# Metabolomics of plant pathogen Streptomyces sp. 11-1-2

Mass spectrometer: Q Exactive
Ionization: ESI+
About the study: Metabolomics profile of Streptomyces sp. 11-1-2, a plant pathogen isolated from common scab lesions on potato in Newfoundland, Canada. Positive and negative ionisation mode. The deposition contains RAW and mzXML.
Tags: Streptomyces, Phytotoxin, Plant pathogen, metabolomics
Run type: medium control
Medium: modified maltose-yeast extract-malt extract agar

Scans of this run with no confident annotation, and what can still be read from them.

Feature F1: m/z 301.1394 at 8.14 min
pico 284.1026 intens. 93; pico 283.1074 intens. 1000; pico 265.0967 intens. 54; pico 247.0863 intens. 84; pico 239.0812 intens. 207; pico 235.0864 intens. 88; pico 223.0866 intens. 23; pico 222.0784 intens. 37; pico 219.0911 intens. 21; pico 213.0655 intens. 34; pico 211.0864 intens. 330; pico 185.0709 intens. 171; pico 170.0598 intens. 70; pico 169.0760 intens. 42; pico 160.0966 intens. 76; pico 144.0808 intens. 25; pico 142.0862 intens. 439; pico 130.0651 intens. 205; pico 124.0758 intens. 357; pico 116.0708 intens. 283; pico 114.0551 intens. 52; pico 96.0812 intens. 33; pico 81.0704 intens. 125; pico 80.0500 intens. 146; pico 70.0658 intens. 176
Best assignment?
Likely formula C13H20N2O6 ([M+H]+, ion C13H21N2O6+). Confidence 0.88.
Peak formulas, by exact mass: 70.0658 C4H8N+ | 80.0500 C5H6N+ | 81.0704 C6H9+ | 114.0551 C5H8NO2+ | 116.0708 C5H10NO2+ | 124.0758 C7H10NO+ | 130.0651 C9H8N+ | 142.0862 C7H12NO2+ | 160.0966 C7H14NO3+ | 169.0760 C11H9N2+ | 170.0598 C11H8NO+ | 185.0709 C11H9N2O+ | 211.0864 C13H11N2O+ loss of H10O5

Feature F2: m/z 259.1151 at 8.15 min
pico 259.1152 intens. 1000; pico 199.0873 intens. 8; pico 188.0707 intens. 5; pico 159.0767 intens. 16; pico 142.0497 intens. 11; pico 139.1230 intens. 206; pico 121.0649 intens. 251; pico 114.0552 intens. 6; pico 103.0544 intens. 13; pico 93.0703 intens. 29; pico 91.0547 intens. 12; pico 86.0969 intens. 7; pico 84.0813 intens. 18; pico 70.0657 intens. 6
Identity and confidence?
By mass alone: 139.1230 C8H15N2+, 121.0649 C8H9O+, 103.0544 C8H7+, 93.0703 C7H9+. Ranked ion formulas (unconfirmed): C8H15N6O4+ 0.12. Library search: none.

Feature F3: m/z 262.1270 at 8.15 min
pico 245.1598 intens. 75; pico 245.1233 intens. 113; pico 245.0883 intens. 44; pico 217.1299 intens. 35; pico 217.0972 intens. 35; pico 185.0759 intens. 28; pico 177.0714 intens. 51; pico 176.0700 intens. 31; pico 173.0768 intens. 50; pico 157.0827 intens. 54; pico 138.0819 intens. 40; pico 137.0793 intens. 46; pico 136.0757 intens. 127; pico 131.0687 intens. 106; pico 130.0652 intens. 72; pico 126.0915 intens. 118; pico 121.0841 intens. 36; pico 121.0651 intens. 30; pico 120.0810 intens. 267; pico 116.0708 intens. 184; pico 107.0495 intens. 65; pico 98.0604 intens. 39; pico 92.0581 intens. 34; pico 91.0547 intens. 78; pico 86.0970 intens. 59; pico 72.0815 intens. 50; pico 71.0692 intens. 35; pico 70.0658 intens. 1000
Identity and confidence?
By mass alone: 136.0757 C8H10NO+, 130.0652 C9H8N+, 126.0915 C7H12NO+, 120.0810 C8H10N+, 116.0708 C5H10NO2+, 107.0495 C7H7O+, 91.0547 C7H7+, 86.0970 C5H12N+. No formula scored well. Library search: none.

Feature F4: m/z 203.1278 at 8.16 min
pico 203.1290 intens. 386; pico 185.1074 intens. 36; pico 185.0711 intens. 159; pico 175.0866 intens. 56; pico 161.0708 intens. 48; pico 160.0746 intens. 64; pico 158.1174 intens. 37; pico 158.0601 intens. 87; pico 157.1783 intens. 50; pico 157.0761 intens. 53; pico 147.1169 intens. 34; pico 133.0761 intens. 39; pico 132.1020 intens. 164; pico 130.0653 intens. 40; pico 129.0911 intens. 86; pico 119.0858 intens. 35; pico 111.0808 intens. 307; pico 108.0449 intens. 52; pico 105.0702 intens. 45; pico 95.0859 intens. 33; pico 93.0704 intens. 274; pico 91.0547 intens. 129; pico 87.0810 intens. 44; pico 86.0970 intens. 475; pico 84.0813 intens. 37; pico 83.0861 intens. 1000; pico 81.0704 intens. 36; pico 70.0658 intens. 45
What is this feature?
By mass alone: 157.0761 C10H9N2+, 132.1020 C6H14NO2+, 129.0911 C7H13O2+, 111.0808 C7H11O+, 86.0970 C5H12N+, 83.0861 C6H11+. No formula scored well. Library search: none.

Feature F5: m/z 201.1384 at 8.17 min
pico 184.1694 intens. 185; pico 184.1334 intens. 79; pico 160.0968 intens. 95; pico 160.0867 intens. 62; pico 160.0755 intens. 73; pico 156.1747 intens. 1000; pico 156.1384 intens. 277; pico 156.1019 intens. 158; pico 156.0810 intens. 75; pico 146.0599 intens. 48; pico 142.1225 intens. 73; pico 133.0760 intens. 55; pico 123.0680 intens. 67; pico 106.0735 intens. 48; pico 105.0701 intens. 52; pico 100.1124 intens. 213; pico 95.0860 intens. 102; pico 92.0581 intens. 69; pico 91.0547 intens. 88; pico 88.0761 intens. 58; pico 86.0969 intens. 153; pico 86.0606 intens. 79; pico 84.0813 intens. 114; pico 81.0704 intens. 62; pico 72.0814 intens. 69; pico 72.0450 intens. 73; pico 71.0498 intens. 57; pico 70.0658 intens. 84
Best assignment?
By mass alone: 156.0810 C11H10N+, 133.0760 C8H9N2+, 105.0701 C8H9+, 100.1124 C6H14N+, 95.0860 C7H11+, 91.0547 C7H7+, 86.0969 C5H12N+, 84.0813 C5H10N+, 81.0704 C6H9+. No formula scored well. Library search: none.

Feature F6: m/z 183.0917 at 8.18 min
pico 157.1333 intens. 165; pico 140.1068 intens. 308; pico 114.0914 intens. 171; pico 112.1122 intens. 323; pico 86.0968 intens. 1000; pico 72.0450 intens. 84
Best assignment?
By mass alone: 86.0968 C5H12N+. No formula scored well. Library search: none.

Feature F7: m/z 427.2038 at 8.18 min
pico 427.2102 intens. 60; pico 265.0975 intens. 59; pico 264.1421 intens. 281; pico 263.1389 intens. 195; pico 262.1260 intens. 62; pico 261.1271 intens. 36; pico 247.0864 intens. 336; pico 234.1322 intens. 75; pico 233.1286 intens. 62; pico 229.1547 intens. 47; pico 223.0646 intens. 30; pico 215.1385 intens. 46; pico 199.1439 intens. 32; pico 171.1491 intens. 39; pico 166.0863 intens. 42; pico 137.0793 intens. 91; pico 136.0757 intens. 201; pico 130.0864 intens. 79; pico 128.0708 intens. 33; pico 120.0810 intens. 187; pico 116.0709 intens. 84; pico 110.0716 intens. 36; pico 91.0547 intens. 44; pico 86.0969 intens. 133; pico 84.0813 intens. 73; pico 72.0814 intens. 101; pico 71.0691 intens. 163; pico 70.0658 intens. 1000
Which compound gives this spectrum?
By mass alone: 136.0757 C8H10NO+, 130.0864 C6H12NO2+, 120.0810 C8H10N+, 116.0709 C5H10NO2+, 86.0969 C5H12N+, 84.0813 C5H10N+. No formula scored well. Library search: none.

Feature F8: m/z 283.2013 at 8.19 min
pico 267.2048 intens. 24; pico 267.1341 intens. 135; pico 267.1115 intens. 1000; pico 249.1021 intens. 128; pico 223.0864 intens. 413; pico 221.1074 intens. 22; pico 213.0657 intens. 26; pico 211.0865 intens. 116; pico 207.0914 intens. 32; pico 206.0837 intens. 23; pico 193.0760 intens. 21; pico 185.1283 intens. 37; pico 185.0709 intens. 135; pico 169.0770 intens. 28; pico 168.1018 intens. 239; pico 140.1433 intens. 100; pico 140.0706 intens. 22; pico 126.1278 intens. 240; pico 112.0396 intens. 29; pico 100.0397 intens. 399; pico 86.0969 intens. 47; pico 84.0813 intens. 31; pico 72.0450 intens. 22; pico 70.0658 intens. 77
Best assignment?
By mass alone: 140.1433 C9H18N+, 126.1278 C8H16N+, 100.0397 C4H6NO2+. No formula scored well. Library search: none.
